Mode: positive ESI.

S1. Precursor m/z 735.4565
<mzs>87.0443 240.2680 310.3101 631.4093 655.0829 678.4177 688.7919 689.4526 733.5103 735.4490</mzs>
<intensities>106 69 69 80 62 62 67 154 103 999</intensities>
Losses from the precursor: CH2O2 to 689.4526. Small ions: 87.0443 C4H7O2+. Eluted at 386 s.

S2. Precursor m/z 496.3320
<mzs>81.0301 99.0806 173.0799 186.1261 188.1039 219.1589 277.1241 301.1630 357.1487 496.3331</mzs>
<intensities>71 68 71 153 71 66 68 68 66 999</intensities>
Small ions: 99.0806 C6H11O+. Eluted at 395 s.

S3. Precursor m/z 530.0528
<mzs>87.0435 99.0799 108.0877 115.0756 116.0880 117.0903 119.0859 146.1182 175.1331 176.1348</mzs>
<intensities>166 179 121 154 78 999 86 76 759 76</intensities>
Small ions: 146.1182 C7H16NO2+, 119.0859 C9H11+, 115.0756 C6H11O2+, 87.0435 C4H7O2+. Eluted at 522 s.

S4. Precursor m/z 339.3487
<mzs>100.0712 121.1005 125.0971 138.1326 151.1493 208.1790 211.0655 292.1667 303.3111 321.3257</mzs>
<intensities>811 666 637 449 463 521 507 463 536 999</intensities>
Small ions: 121.1005 C9H13+. Eluted at 556 s.

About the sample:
Mass spectrometer: maXis
Study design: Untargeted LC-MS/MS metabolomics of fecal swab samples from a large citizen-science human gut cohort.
Run type: blank
Title: AmericanGut3K dataset
